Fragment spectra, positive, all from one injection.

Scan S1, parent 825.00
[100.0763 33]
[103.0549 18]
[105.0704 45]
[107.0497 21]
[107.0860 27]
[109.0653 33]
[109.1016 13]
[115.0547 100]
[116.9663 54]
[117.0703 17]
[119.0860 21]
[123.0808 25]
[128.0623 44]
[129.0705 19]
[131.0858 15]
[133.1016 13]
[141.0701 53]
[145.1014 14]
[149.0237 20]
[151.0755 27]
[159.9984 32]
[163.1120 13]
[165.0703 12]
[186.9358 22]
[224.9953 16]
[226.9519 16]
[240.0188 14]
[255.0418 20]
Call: Low-mass fragments fit 163.1120 C11H15O+, 145.1014 C11H13+, 141.0701 C11H9+, 133.1016 C10H13+, 131.0858 C10H11+, 129.0705 C10H9+, 123.0808 C8H11O+, 119.0860 C9H11+, 117.0703 C9H9+, 115.0547 C9H7+, 109.1016 C8H13+, 109.0653 C7H9O+, 107.0860 C8H11+, 107.0497 C7H7O+, 105.0704 C8H9+, 103.0549 C8H7+, 100.0763 C5H10NO+. No confident formula. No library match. RT = 8.1 min

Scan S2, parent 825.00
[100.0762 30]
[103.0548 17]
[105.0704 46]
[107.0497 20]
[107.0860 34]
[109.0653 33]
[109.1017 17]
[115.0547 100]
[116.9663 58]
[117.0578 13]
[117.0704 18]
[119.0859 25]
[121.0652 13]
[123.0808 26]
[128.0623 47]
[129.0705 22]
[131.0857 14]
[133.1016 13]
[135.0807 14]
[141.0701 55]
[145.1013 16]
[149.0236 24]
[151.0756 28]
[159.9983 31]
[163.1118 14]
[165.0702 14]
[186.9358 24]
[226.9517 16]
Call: Low-mass fragments fit 163.1118 C11H15O+, 151.0756 C9H11O2+, 145.1013 C11H13+, 141.0701 C11H9+, 135.0807 C9H11O+, 133.1016 C10H13+, 131.0857 C10H11+, 129.0705 C10H9+, 123.0808 C8H11O+, 121.0652 C8H9O+, 119.0859 C9H11+, 117.0704 C9H9+, 115.0547 C9H7+, 109.1017 C8H13+, 109.0653 C7H9O+, 107.0860 C8H11+, 107.0497 C7H7O+, 105.0704 C8H9+, 103.0548 C8H7+, 100.0762 C5H10NO+. No confident formula. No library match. RT = 8.2 min

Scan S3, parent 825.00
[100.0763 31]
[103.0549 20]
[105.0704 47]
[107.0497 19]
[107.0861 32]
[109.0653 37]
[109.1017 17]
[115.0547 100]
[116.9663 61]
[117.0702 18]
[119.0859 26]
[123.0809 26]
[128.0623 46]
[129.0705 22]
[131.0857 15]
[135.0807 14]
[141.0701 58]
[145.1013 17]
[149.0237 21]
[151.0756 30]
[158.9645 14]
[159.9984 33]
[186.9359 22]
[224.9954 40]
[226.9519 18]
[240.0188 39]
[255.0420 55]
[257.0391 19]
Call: Low-mass fragments fit 151.0756 C9H11O2+, 145.1013 C11H13+, 141.0701 C11H9+, 135.0807 C9H11O+, 131.0857 C10H11+, 129.0705 C10H9+, 123.0809 C8H11O+, 119.0859 C9H11+, 117.0702 C9H9+, 115.0547 C9H7+, 109.1017 C8H13+, 109.0653 C7H9O+, 107.0861 C8H11+, 107.0497 C7H7O+, 105.0704 C8H9+, 103.0549 C8H7+, 100.0763 C5H10NO+. No confident formula. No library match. RT = 8.1 min

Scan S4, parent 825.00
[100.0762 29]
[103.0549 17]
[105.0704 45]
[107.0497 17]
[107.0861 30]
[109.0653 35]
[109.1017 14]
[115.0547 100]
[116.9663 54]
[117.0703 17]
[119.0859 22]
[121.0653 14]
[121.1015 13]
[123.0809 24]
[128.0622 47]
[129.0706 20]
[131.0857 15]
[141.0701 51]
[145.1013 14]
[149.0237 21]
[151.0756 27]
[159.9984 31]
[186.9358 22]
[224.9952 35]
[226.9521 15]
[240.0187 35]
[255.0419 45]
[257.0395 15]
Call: Low-mass fragments fit 145.1013 C11H13+, 141.0701 C11H9+, 131.0857 C10H11+, 129.0706 C10H9+, 123.0809 C8H11O+, 121.1015 C9H13+, 121.0653 C8H9O+, 119.0859 C9H11+, 117.0703 C9H9+, 115.0547 C9H7+, 109.1017 C8H13+, 109.0653 C7H9O+, 107.0861 C8H11+, 107.0497 C7H7O+, 105.0704 C8H9+, 103.0549 C8H7+, 100.0762 C5H10NO+. No confident formula. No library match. RT = 8.1 min

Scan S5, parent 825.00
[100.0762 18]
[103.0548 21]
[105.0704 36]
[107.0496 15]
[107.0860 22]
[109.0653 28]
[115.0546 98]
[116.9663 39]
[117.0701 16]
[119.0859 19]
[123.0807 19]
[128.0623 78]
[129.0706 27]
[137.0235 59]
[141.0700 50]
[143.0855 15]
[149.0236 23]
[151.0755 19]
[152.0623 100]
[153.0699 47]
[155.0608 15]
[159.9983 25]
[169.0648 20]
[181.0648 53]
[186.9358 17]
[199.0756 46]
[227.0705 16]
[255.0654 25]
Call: Low-mass fragments fit 143.0855 C11H11+, 141.0700 C11H9+, 129.0706 C10H9+, 123.0807 C8H11O+, 119.0859 C9H11+, 117.0701 C9H9+, 115.0546 C9H7+, 109.0653 C7H9O+, 107.0860 C8H11+, 107.0496 C7H7O+, 105.0704 C8H9+, 103.0548 C8H7+, 100.0762 C5H10NO+. No confident formula. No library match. RT = 8.2 min

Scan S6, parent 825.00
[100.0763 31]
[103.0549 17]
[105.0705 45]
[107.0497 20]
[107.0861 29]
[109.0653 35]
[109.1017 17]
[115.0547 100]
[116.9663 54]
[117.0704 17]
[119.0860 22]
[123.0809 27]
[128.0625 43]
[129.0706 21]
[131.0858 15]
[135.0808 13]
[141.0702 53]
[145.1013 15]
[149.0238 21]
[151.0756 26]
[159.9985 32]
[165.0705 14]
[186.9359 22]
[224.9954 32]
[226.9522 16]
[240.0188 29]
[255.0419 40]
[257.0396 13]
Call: Low-mass fragments fit 165.0705 C13H9+, 145.1013 C11H13+, 141.0702 C11H9+, 135.0808 C9H11O+, 131.0858 C10H11+, 129.0706 C10H9+, 123.0809 C8H11O+, 119.0860 C9H11+, 117.0704 C9H9+, 115.0547 C9H7+, 109.1017 C8H13+, 109.0653 C7H9O+, 107.0861 C8H11+, 107.0497 C7H7O+, 105.0705 C8H9+, 103.0549 C8H7+, 100.0763 C5H10NO+. No confident formula. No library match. RT = 8.1 min

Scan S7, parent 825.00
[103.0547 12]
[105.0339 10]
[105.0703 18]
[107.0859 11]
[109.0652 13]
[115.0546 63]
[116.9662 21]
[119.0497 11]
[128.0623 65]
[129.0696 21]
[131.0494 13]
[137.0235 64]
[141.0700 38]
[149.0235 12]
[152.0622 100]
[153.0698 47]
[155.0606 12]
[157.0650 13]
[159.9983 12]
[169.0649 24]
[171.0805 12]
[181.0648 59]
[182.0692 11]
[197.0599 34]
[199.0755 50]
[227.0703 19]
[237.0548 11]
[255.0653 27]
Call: Low-mass fragments fit 141.0700 C11H9+, 129.0696 C10H9+, 115.0546 C9H7+, 109.0652 C7H9O+, 107.0859 C8H11+, 105.0703 C8H9+, 103.0547 C8H7+. No confident formula. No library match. RT = 8.3 min

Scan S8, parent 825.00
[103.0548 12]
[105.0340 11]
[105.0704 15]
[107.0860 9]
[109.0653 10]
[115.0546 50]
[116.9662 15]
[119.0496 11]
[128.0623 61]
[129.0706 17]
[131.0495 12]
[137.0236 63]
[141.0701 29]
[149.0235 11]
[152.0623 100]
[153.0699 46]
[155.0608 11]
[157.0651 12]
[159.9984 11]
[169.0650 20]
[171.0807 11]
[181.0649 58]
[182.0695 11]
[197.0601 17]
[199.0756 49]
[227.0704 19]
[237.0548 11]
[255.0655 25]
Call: Low-mass fragments fit 155.0608 C10H7N2+, 141.0701 C11H9+, 129.0706 C10H9+, 115.0546 C9H7+, 109.0653 C7H9O+, 107.0860 C8H11+, 105.0704 C8H9+, 103.0548 C8H7+. No confident formula. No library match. RT = 8.2 min

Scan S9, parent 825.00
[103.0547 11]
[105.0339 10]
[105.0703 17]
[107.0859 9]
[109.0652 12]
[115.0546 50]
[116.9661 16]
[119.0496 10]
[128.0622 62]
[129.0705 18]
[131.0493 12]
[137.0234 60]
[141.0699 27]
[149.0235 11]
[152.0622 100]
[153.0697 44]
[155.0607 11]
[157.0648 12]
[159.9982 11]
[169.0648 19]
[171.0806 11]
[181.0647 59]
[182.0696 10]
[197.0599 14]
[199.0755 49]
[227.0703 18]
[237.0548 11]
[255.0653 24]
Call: Low-mass fragments fit 141.0699 C11H9+, 129.0705 C10H9+, 115.0546 C9H7+, 109.0652 C7H9O+, 107.0859 C8H11+, 105.0703 C8H9+, 103.0547 C8H7+. No confident formula. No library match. RT = 8.2 min

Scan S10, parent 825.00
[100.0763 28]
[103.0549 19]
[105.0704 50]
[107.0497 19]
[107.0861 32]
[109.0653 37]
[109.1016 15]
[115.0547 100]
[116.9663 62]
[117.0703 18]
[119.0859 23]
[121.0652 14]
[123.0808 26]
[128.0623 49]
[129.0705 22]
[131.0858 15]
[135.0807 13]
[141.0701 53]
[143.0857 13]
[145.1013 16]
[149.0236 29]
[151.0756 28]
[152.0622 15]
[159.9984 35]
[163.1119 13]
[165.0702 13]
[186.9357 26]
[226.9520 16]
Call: Low-mass fragments fit 163.1119 C11H15O+, 145.1013 C11H13+, 143.0857 C11H11+, 141.0701 C11H9+, 135.0807 C9H11O+, 131.0858 C10H11+, 129.0705 C10H9+, 123.0808 C8H11O+, 121.0652 C8H9O+, 119.0859 C9H11+, 117.0703 C9H9+, 115.0547 C9H7+, 109.1016 C8H13+, 109.0653 C7H9O+, 107.0861 C8H11+, 107.0497 C7H7O+, 105.0704 C8H9+, 103.0549 C8H7+, 100.0763 C5H10NO+. No confident formula. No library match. RT = 8.2 min

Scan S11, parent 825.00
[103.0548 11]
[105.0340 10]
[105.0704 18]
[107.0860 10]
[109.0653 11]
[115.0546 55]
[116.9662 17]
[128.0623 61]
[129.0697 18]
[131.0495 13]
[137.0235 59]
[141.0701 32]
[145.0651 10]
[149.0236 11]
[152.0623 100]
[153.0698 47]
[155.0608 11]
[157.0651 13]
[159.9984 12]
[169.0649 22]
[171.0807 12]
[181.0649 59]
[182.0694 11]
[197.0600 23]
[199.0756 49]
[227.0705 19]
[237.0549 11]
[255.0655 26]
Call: Low-mass fragments fit 141.0701 C11H9+, 129.0697 C10H9+, 115.0546 C9H7+, 109.0653 C7H9O+, 107.0860 C8H11+, 105.0704 C8H9+, 103.0548 C8H7+. No confident formula. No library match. RT = 8.2 min

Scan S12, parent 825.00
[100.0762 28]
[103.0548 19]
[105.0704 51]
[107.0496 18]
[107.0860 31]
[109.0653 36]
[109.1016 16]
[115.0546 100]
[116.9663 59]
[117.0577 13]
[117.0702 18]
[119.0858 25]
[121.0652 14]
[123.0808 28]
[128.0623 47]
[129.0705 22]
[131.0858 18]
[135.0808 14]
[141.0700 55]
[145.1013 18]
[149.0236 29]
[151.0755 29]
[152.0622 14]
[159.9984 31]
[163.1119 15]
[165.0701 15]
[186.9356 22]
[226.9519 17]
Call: Low-mass fragments fit 163.1119 C11H15O+, 145.1013 C11H13+, 141.0700 C11H9+, 135.0808 C9H11O+, 131.0858 C10H11+, 129.0705 C10H9+, 123.0808 C8H11O+, 121.0652 C8H9O+, 119.0858 C9H11+, 117.0702 C9H9+, 115.0546 C9H7+, 109.1016 C8H13+, 109.0653 C7H9O+, 107.0860 C8H11+, 107.0496 C7H7O+, 105.0704 C8H9+, 103.0548 C8H7+, 100.0762 C5H10NO+. No confident formula. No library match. RT = 8.2 min

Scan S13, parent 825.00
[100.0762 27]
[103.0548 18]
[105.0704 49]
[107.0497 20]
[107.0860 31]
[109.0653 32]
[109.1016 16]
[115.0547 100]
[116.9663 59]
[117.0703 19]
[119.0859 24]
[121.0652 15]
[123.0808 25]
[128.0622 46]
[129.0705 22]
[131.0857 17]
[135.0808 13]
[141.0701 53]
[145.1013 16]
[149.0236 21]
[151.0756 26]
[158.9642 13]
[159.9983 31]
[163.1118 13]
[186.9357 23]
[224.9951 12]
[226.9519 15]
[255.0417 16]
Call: Low-mass fragments fit 163.1118 C11H15O+, 145.1013 C11H13+, 141.0701 C11H9+, 135.0808 C9H11O+, 131.0857 C10H11+, 129.0705 C10H9+, 123.0808 C8H11O+, 121.0652 C8H9O+, 119.0859 C9H11+, 117.0703 C9H9+, 115.0547 C9H7+, 109.1016 C8H13+, 109.0653 C7H9O+, 107.0860 C8H11+, 107.0497 C7H7O+, 105.0704 C8H9+, 103.0548 C8H7+, 100.0762 C5H10NO+. No confident formula. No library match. RT = 8.2 min

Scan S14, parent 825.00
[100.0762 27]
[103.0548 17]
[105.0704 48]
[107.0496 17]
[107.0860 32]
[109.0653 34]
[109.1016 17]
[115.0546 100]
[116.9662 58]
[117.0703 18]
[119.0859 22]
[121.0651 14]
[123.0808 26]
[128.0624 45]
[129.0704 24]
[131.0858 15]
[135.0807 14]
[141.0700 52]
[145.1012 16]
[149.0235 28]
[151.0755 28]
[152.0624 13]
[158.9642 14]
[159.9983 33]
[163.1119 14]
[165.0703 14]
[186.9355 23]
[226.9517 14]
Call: Low-mass fragments fit 163.1119 C11H15O+, 145.1012 C11H13+, 141.0700 C11H9+, 135.0807 C9H11O+, 131.0858 C10H11+, 129.0704 C10H9+, 123.0808 C8H11O+, 121.0651 C8H9O+, 119.0859 C9H11+, 117.0703 C9H9+, 115.0546 C9H7+, 109.1016 C8H13+, 109.0653 C7H9O+, 107.0860 C8H11+, 107.0496 C7H7O+, 105.0704 C8H9+, 103.0548 C8H7+, 100.0762 C5H10NO+. No confident formula. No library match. RT = 8.2 min

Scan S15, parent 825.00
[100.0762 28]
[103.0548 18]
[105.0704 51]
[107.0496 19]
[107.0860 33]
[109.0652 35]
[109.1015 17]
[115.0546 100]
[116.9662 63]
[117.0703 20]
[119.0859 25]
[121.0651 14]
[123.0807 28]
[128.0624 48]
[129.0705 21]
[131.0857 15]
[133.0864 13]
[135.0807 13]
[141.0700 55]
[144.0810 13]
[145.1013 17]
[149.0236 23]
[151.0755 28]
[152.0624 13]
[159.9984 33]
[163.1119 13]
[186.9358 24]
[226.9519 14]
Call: Low-mass fragments fit 163.1119 C11H15O+, 145.1013 C11H13+, 144.0810 C10H10N+, 141.0700 C11H9+, 135.0807 C9H11O+, 133.0864 C6H13O3+, 131.0857 C10H11+, 129.0705 C10H9+, 123.0807 C8H11O+, 121.0651 C8H9O+, 119.0859 C9H11+, 117.0703 C9H9+, 115.0546 C9H7+, 109.1015 C8H13+, 109.0652 C7H9O+, 107.0860 C8H11+, 107.0496 C7H7O+, 105.0704 C8H9+, 103.0548 C8H7+, 100.0762 C5H10NO+. No confident formula. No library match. RT = 8.2 min

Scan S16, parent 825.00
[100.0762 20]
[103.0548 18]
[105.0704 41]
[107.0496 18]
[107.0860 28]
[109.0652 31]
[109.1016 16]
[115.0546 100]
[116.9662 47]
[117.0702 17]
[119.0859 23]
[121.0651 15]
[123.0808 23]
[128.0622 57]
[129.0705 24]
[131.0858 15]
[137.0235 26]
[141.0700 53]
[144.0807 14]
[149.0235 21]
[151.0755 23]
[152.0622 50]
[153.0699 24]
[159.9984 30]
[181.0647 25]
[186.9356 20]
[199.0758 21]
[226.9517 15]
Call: Low-mass fragments fit 144.0807 C10H10N+, 141.0700 C11H9+, 131.0858 C10H11+, 129.0705 C10H9+, 123.0808 C8H11O+, 121.0651 C8H9O+, 119.0859 C9H11+, 117.0702 C9H9+, 115.0546 C9H7+, 109.1016 C8H13+, 109.0652 C7H9O+, 107.0860 C8H11+, 107.0496 C7H7O+, 105.0704 C8H9+, 103.0548 C8H7+, 100.0762 C5H10NO+. No confident formula. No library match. RT = 8.2 min

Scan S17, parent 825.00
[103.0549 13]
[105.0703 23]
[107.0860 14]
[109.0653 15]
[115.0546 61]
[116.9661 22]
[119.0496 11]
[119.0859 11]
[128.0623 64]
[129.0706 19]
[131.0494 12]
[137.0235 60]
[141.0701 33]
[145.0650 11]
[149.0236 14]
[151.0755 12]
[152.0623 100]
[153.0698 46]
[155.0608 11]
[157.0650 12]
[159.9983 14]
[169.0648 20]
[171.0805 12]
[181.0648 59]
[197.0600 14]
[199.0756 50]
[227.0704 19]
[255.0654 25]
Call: Low-mass fragments fit 141.0701 C11H9+, 129.0706 C10H9+, 119.0859 C9H11+, 115.0546 C9H7+, 109.0653 C7H9O+, 107.0860 C8H11+, 105.0703 C8H9+, 103.0549 C8H7+. No confident formula. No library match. RT = 8.2 min

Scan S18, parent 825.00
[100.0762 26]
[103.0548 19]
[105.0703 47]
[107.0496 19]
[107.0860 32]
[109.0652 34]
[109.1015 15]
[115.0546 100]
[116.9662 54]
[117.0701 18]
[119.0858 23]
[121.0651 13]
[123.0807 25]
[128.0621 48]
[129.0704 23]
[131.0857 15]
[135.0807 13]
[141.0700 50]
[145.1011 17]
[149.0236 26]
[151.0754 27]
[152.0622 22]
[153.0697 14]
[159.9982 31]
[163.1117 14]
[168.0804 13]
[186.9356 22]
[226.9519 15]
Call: Low-mass fragments fit 163.1117 C11H15O+, 145.1011 C11H13+, 141.0700 C11H9+, 135.0807 C9H11O+, 131.0857 C10H11+, 129.0704 C10H9+, 123.0807 C8H11O+, 121.0651 C8H9O+, 119.0858 C9H11+, 117.0701 C9H9+, 115.0546 C9H7+, 109.1015 C8H13+, 109.0652 C7H9O+, 107.0860 C8H11+, 107.0496 C7H7O+, 105.0703 C8H9+, 103.0548 C8H7+, 100.0762 C5H10NO+. No confident formula. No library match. RT = 8.2 min

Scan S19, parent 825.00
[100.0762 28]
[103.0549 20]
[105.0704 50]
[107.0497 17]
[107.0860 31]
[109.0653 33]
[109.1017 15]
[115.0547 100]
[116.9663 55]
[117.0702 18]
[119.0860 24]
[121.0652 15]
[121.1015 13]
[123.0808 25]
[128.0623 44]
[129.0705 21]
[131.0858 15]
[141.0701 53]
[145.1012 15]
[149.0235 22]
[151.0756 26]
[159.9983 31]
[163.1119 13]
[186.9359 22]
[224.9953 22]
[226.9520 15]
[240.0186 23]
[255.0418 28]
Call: Low-mass fragments fit 163.1119 C11H15O+, 151.0756 C9H11O2+, 145.1012 C11H13+, 141.0701 C11H9+, 131.0858 C10H11+, 129.0705 C10H9+, 123.0808 C8H11O+, 121.1015 C9H13+, 121.0652 C8H9O+, 119.0860 C9H11+, 117.0702 C9H9+, 115.0547 C9H7+, 109.1017 C8H13+, 109.0653 C7H9O+, 107.0860 C8H11+, 107.0497 C7H7O+, 105.0704 C8H9+, 103.0549 C8H7+, 100.0762 C5H10NO+. No confident formula. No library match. RT = 8.2 min

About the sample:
Acquired on: Q Exactive HF
Preparation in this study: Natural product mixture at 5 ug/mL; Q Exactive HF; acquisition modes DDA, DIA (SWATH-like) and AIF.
This injection: dose: 5 ug/mL; material: mixture of natural product standards; run type: standard; method: all-ion fragmentation (AIF), Q Exactive HF
Data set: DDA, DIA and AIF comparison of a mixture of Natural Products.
Tags: DDA MS/MS, DIA, AIF, Natural Products
